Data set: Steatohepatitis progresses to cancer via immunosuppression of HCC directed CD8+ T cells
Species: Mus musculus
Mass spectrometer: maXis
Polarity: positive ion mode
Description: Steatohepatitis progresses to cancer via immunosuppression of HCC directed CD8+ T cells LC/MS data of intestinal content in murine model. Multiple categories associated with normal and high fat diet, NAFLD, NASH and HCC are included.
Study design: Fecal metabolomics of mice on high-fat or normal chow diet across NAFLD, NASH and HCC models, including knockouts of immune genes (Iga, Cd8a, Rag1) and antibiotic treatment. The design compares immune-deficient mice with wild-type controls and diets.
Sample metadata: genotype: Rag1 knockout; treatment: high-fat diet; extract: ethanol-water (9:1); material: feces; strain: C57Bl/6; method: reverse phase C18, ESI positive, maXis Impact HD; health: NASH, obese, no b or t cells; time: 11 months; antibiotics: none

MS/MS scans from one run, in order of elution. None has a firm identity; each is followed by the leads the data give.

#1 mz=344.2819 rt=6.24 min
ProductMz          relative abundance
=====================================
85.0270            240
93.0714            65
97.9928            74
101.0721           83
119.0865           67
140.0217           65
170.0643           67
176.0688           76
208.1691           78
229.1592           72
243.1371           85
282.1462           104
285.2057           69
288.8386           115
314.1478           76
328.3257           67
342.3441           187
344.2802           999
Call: Ion formula C19H38NO4+; adduct and structure open. A better scan would help confirm this.

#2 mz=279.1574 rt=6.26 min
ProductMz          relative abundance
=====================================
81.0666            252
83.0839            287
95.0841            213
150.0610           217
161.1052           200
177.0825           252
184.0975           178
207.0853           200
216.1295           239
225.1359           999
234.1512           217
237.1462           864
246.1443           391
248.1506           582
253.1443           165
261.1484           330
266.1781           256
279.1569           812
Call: Ion formula probably C14H24NaO4+. A better scan would help confirm this. Much of the strong signal is not assigned to this ion.

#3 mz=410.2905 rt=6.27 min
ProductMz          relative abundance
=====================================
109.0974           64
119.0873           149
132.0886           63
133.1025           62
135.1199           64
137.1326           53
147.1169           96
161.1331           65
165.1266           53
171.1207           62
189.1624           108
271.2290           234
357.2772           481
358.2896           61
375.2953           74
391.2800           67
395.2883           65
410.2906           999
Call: Ion formula probably C23H40NO5+.

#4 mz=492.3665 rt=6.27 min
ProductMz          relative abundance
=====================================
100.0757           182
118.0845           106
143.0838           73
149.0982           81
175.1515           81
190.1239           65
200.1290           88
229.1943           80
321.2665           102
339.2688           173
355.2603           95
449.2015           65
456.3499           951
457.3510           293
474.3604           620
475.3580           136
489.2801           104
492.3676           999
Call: Likely formula C29H49NO5 ([M+H]+, ion C29H50NO5+).
Peak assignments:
100.0757 C5H10NO+
190.1239 C12H16NO+
200.1290 C10H18NO3+
229.1943 C17H25+
321.2665 C17H37O5+ (C12H13N lost)
456.3499 C29H46NO3+ (2 H2O lost)
474.3604 C29H48NO4+ (H2O lost)
492.3676 C29H50NO5+ (precursor)
Ranked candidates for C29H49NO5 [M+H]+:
CCC(NC(=O)CCC(C)C1CCC2C3C(O)CC4CC(O)CCC4(C)C3CCC12C)C(=O)OC: 0.08
COC(=O)C(C)CNC(=O)CCC(C)C1CCC2C3C(O)CC4CC(O)CCC4(C)C3CCC12C: 0.07
CCOC(=O)CCNC(=O)CCC(C)C1CCC2C3C(O)CC4CC(O)CCC4(C)C3CCC12C: 0.05
CCC1C(O)C2C3CCC(C(C)CCC(=O)NCC(=O)OC)C3(C)CCC2C2(C)CCC(O)CC12: 0.05
CC(CCC(=O)NCCCCC(=O)O)C1CCC2C3CCC4CC(O)CCC4(C)C3CC(O)C12C (in silico): 0.04
other: 0.71

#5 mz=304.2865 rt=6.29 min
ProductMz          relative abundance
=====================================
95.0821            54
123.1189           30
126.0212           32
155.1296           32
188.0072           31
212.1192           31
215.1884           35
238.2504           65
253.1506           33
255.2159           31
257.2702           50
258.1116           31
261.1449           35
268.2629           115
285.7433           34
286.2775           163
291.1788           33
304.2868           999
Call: Ion formula probably C17H38NO3+.

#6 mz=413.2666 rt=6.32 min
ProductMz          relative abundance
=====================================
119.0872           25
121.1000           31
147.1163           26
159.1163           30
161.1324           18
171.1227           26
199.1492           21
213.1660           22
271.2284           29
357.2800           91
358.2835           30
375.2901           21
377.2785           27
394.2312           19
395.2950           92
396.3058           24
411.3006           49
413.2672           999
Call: Ion formula probably C24H38NaO4+.

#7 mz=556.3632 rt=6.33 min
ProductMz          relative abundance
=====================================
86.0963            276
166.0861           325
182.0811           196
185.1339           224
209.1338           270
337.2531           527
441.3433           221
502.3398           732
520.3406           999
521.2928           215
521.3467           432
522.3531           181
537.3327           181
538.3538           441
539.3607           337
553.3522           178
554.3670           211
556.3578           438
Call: Ion formula probably C33H50NO6+. Likely class: Steroids and steroid derivatives.
Peak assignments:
86.0963 C5H12N+
166.0861 C9H12NO2+
182.0811 C9H12NO3+
185.1339 C14H17+
209.1338 C16H17+
337.2531 C24H33O+
520.3406 C33H46NO4+ (2 H2O lost)
538.3538 C33H48NO5+ (H2O lost)
Ranked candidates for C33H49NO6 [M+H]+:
Phe-CA, CC(CCC(=O)NC(Cc1ccccc1)C(=O)O)C1CCC2C3C(O)CC4CC(O)CCC4(C)C3CC(O)C12C: 0.10
COC(=O)C(NC(=O)CCC(C)C1CCC2C3C(O)CC4CC(O)CCC4(C)C3CC(O)C12C)c1ccccc1: 0.05
CCOC(=O)c1ccc(NC(=O)CCC(C)C2CCC3C4C(O)CC5CC(O)CCC5(C)C4CC(O)C23C)cc1: 0.05
CCOC(=O)c1cccc(NC(=O)CCC(C)C2CCC3C4C(O)CC5CC(O)CCC5(C)C4CC(O)C23C)c1: 0.04
other: 0.76

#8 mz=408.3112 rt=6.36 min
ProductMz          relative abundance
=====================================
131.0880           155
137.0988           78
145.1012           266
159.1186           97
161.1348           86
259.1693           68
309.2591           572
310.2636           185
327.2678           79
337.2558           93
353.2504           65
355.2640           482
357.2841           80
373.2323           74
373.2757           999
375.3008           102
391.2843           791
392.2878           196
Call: Likely 12-Ketolithocholic acid, CC(CCC(=O)O)C1CCC2C3CCC4CC(O)CCC4(C)C3CC(=O)C12C or a close isomer (C24H38O4, [M+NH4]+).
Peak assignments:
145.1012 C11H13+
159.1186 C12H15+
309.2591 C23H33+ (CH9NO4 lost)
327.2678 C23H35O+ (CH7NO3 lost)
337.2558 C24H33O+ (H9NO3 lost)
355.2640 C24H35O2+ (2 H2O + NH3 lost)
373.2757 C24H37O3+ (H2O + NH3 lost)
391.2843 C24H39O4+ (NH3 lost)
Ranked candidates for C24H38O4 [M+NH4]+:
12-Ketolithocholic acid, CC(CCC(=O)O)C1CCC2C3CCC4CC(O)CCC4(C)C3CC(=O)C12C: 0.46
3a,7k-chenodeoxy-cholic-acid, CC(CCC(=O)O)C1CCC2C3C(=O)CC4CC(O)CCC4(C)C3CCC12C: 0.07
3beta-Hydroxy-11-oxo-5beta-cholan-24-oic Acid, CC(CCC(=O)O)C1CCC2C3CCC4CC(O)CCC4(C)C3C(=O)CC12C: 0.04
CC(CCC(=O)O)C1CCC2C3CCC4CCCCC4(C)C3C(=O)C(O)C12C: 0.03
other: 0.40
